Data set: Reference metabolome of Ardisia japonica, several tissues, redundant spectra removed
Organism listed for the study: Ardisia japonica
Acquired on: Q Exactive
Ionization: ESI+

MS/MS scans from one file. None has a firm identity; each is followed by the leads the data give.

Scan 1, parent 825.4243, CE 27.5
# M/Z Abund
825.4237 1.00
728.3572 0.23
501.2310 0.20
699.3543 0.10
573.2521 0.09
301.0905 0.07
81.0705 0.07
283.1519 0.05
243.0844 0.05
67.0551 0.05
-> No formula scored well. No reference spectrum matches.

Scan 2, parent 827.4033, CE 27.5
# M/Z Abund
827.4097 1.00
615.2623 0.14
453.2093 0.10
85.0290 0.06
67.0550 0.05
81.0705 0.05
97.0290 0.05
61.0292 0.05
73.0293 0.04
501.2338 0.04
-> Small ions: 97.0290 C5H5O2+. No formula scored well. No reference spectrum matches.

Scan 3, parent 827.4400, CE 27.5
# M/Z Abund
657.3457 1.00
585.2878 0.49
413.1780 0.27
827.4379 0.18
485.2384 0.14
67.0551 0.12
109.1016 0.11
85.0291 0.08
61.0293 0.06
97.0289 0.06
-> Small ions: 109.1016 C8H13+, 97.0289 C5H5O2+. No formula scored well. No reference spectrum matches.

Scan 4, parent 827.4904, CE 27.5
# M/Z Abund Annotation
827.4914 1.00 precursor
67.0551 0.10 C5H7+
331.1880 0.07 C18H28NaO4+
81.0705 0.06 C6H9+
109.1016 0.05 C8H13+
61.0292 0.05 C2H5O2+
97.0289 0.05 C5H5O2+
85.0291 0.05 C4H5O2+
229.1435 0.05 C12H21O4+
95.0860 0.04 C7H11+
-> Likely formula C45H72O12 ([M+Na]+, ion C45H72NaO12+). Estimated probability 0.76.

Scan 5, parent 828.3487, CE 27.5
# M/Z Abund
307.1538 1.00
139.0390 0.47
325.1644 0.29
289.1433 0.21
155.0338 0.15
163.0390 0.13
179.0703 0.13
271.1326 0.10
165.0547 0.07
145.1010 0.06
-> Small ions: 155.0338 C7H7O4+, 145.1010 C11H13+, 139.0390 C7H7O3+. No formula scored well. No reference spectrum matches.

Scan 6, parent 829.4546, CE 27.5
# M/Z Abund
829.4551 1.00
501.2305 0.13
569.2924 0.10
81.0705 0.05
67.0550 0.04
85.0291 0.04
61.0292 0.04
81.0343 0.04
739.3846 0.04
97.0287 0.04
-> Small ions: 97.0287 C5H5O2+. No formula scored well. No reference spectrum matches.

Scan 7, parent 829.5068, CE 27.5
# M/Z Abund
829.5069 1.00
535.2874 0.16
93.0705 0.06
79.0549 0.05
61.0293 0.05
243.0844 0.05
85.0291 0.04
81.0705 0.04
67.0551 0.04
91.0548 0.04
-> Small ions: 93.0705 C7H9+, 91.0548 C7H7+. No formula scored well. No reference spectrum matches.

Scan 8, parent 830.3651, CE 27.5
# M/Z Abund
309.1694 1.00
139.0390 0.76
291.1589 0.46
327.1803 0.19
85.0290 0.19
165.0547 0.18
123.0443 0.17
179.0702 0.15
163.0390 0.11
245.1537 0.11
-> Small ions: 139.0390 C7H7O3+, 123.0443 C7H7O2+. No formula scored well. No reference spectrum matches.

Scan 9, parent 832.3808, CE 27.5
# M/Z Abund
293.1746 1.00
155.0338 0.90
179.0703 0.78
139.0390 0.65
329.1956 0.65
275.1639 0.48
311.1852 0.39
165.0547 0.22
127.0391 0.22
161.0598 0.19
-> Small ions: 155.0338 C7H7O4+, 139.0390 C7H7O3+, 127.0391 C6H7O3+. No formula scored well. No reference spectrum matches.

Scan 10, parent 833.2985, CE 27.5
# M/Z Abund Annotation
833.2977 1.00 precursor
175.0365 0.41 C8H8NaO3+
453.1528 0.04 C23H26NaO8+
205.0469 0.03 C9H10NaO4+
439.1334 0.02 C31H19O3+
438.1301 0.01
440.1452 0.01
176.0425 0.01
635.2084 0.01
204.0392 0.01
-> Likely formula C42H50O16 ([M+Na]+, ion C42H50NaO16+). Estimated probability 0.83.
Chance of each structure for C42H50O16 [M+Na]+: COc1cc(C(O)C(CO)Oc2c(OC)cc(C3OCC4C(c5cc(OC)c(OC(CO)C(O)c6ccc(O)c(OC)c6)c(OC)c5)OCC34)cc2OC)ccc1O, p=0.22 | COc1cc(C(O)C(CO)Oc2ccc(C(O)C(CO)Oc3c(OC)cc(C4OCC5C(c6cc(OC)c(O)c(OC)c6)OCC45)cc3OC)cc2OC)ccc1O, p=0.06 | COc1cc(C(O)C(CO)Oc2c(OC)cc(C(O)C(CO)Oc3c(OC)cc(C4Oc5c(OC)cc(C=CCO)cc5C4CO)cc3OC)cc2OC)ccc1O, p=0.05 | COc1cc(C(O)C(CO)Oc2c(OC)cc(C3OCC4C(c5cc(OC)c(OC(CO)C(O)c6cccc(O)c6OC)c(OC)c5)OCC34)cc2OC)ccc1O, p=0.04 | other, p=0.63

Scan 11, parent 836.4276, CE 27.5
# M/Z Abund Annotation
477.2847 1.00 C27H41O7+
81.0705 0.18 C6H9+
495.2954 0.18 C27H43O8+
67.0550 0.15 C5H7+
93.0704 0.15 C7H9+
283.1537 0.12 C15H23O5+
107.0859 0.11 C8H11+
459.2744 0.11 C27H39O6+
79.0549 0.11 C6H7+
269.1750 0.11 C15H25O4+
-> Likely formula C39H62O18 ([M+NH4]+, ion C39H66NO18+). Estimated probability 0.80.

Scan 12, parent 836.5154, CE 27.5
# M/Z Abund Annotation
639.4252 1.00 C39H59O7+
275.2006 0.43 C18H27O2+
291.1954 0.35 C18H27O3+
105.0703 0.31 C8H9+
365.2321 0.28 C21H33O5+
91.0548 0.26 C7H7+
349.2374 0.25 C21H33O4+
69.0707 0.24 C5H9+
81.0706 0.23 C6H9+
119.0857 0.20 C9H11+
-> Likely formula C45H70O13 ([M+NH4]+, ion C45H74NO13+). Estimated probability 0.87.

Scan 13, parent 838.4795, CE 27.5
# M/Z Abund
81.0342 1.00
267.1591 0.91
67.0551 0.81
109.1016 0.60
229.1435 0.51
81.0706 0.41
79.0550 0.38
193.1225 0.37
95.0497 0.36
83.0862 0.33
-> Small ions: 109.1016 C8H13+, 95.0497 C6H7O+. No formula scored well. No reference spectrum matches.

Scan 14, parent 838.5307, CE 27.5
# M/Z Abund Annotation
275.2005 1.00 C18H27O2+
543.3680 0.87 C33H51O6+
105.0703 0.70 C8H9+
349.2371 0.61 C21H33O4+
81.0706 0.60 C6H9+
623.4301 0.56
91.0548 0.53 C7H7+
93.0704 0.45 C7H9+
67.0550 0.43 C5H7+
133.1013 0.40 C10H13+
-> Ion formula probably C45H76NO13+. Estimated probability 0.51.

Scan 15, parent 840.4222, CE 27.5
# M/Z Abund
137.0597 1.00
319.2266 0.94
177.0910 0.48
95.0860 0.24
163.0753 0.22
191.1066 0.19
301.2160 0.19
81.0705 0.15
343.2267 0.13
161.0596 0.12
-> Small ions: 95.0860 C7H11+. No formula scored well. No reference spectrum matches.

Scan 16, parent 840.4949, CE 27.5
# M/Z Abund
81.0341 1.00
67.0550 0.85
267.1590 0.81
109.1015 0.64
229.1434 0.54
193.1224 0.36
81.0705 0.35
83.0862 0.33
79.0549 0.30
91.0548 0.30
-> Small ions: 109.1015 C8H13+, 91.0548 C7H7+. No formula scored well. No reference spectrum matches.

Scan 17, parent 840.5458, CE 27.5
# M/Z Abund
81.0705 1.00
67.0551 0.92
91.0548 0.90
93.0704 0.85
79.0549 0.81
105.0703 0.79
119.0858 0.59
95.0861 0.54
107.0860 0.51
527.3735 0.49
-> Small ions: 119.0858 C9H11+, 107.0860 C8H11+, 105.0703 C8H9+, 95.0861 C7H11+, 93.0704 C7H9+, 91.0548 C7H7+. No formula scored well. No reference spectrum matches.

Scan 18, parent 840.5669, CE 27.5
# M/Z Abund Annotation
89.0603 1.00 C4H9O2+
133.0860 0.74 C6H13O3+
277.2162 0.33 C18H29O2+
87.0446 0.33 C4H7O2+
177.1122 0.32 C8H17O4+
233.1897 0.19 C16H25O+
121.0650 0.18 C8H9O+
131.0704 0.17 C6H11O3+
840.5680 0.15 precursor
175.0966 0.13 C8H15O4+
-> Likely formula C42H78O15 ([M+NH4]+, ion C42H82NO15+). Estimated probability 0.73.
Chance of each structure for C42H78O15 [M+NH4]+: Triton X-100.14, CC(C)(C)CC(C)(C)c1ccc(OCCOCCOCCOCCOCCOCCOCCOCCOCCOCCOCCOCCOCCOCCO)cc1, p=0.30 | CCCCCCCCc1ccc(OCCOCCOCCOCCOCCOCCOCCOCCOCCOCCOCCOCCOCCOCCO)cc1, p=0.15 | other, p=0.55

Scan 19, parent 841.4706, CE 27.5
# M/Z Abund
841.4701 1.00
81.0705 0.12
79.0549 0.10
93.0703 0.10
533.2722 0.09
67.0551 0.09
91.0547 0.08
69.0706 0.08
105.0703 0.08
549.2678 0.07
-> Small ions: 105.0703 C8H9+, 93.0703 C7H9+, 91.0547 C7H7+. No formula scored well. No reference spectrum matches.

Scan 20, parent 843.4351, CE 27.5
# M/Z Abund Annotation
673.3402 1.00 C31H54NaO14+
843.4354 0.21 precursor
501.2301 0.19 C22H38NaO11+
413.1781 0.16 C18H30NaO9+
67.0551 0.12 C5H7+
109.1015 0.10 C8H13+
283.1519 0.08 C13H24NaO5+
85.0291 0.06 C4H5O2+
739.3870 0.06 C36H60NaO14+
81.0343 0.05 C5H5O+
-> Likely formula C40H68O17 ([M+Na]+, ion C40H68NaO17+). Estimated probability 0.77.

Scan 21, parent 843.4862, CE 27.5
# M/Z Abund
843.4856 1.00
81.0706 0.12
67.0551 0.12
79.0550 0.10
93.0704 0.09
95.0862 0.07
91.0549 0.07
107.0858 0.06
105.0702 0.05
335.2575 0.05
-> Small ions: 107.0858 C8H11+, 105.0702 C8H9+, 93.0704 C7H9+. No formula scored well. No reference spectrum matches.

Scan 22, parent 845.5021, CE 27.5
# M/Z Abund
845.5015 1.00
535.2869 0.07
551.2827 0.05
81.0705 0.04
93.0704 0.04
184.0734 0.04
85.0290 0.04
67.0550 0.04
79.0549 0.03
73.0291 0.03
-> Small ions: 93.0704 C7H9+. No formula scored well. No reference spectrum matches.

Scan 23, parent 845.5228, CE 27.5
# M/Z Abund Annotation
845.5240 1.00 precursor
673.3412 0.11 C31H54NaO14+
465.2455 0.05 C23H38NaO8+
377.1938 0.04 C19H30NaO6+
421.2198 0.04 C21H34NaO7+
111.0421 0.04 C4H8NaO2+
333.1678 0.03 C17H26NaO5+
171.0627 0.03 C6H12NaO4+
509.2718 0.03 C25H42NaO9+
127.0367 0.03 C4H8NaO3+
-> Ion formula probably C42H78NaO15+. Estimated probability 0.58.
Chance of each structure for C42H78O15 [M+Na]+: Triton X-100.14, CC(C)(C)CC(C)(C)c1ccc(OCCOCCOCCOCCOCCOCCOCCOCCOCCOCCOCCOCCOCCOCCO)cc1, p=0.10 | other, p=0.90

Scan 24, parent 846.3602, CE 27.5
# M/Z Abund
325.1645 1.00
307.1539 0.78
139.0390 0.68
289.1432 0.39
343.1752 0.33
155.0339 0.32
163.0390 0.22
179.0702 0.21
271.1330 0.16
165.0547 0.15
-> Small ions: 155.0339 C7H7O4+, 139.0390 C7H7O3+. No formula scored well. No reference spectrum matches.

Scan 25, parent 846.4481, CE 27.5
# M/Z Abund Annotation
487.3057 1.00 C29H43O6+
281.1749 0.35 C16H25O4+
93.0705 0.34 C7H9+
79.0549 0.32 C6H7+
91.0548 0.27 C7H7+
67.0551 0.20 C5H7+
147.1169 0.19 C11H15+
105.0703 0.19 C8H9+
81.0706 0.18 C6H9+
171.1170 0.15 C13H15+
-> Likely formula C41H64O17 ([M+NH4]+, ion C41H68NO17+). Estimated probability 0.81.

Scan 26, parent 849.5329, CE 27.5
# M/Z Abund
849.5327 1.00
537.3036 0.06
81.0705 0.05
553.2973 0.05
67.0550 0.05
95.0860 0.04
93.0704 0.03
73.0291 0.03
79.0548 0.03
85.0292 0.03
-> Small ions: 95.0860 C7H11+, 93.0704 C7H9+. No formula scored well. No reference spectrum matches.

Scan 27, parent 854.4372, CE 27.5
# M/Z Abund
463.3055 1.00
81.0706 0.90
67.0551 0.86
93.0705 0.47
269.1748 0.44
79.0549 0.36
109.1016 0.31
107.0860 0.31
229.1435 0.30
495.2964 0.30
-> Small ions: 109.1016 C8H13+, 107.0860 C8H11+, 93.0705 C7H9+. No formula scored well. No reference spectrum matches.

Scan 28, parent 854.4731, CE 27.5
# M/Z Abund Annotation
463.3051 1.00 C27H43O6+
81.0705 0.65 C6H9+
67.0550 0.46 C5H7+
93.0704 0.30 C7H9+
437.2898 0.27 C25H41O6+
495.3374 0.26
107.0859 0.19 C8H11+
149.1324 0.18 C11H17+
269.1745 0.18 C15H25O4+
79.0549 0.18 C6H7+
-> Likely formula C40H68O18 ([M+NH4]+, ion C40H72NO18+). Estimated probability 0.77.

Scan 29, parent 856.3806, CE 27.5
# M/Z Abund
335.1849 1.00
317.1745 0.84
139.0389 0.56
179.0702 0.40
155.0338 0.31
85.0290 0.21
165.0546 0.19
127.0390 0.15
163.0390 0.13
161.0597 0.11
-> Small ions: 155.0338 C7H7O4+, 139.0389 C7H7O3+, 127.0390 C6H7O3+, 85.0290 C4H5O2+. No formula scored well. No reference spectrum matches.

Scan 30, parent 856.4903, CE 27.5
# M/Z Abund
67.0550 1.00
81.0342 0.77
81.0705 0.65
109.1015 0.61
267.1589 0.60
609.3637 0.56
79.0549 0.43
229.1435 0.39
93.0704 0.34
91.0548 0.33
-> Small ions: 109.1015 C8H13+, 93.0704 C7H9+, 91.0548 C7H7+. No formula scored well. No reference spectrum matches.

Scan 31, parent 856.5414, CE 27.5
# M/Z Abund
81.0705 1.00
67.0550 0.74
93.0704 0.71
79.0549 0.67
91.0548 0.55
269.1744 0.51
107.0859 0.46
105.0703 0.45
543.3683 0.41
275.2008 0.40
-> Small ions: 107.0859 C8H11+, 105.0703 C8H9+, 93.0704 C7H9+, 91.0548 C7H7+. No formula scored well. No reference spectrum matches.

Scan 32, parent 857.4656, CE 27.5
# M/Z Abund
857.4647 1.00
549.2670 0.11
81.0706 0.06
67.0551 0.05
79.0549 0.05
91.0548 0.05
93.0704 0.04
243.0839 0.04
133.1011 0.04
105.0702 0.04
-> Small ions: 133.1011 C10H13+, 105.0702 C8H9+, 93.0704 C7H9+, 91.0548 C7H7+. No formula scored well. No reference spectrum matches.

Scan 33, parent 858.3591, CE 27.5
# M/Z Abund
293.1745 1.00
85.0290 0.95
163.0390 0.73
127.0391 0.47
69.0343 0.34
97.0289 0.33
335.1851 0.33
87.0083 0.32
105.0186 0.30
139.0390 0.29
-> Small ions: 139.0390 C7H7O3+, 127.0391 C6H7O3+, 105.0186 C3H5O4+, 97.0289 C5H5O2+, 87.0083 C3H3O3+, 85.0290 C4H5O2+. No formula scored well. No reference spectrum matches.

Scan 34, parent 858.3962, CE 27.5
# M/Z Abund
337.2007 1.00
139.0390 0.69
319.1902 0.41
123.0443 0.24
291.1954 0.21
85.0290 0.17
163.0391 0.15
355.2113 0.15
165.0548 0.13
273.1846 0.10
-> Small ions: 139.0390 C7H7O3+, 123.0443 C7H7O2+. No formula scored well. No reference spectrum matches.
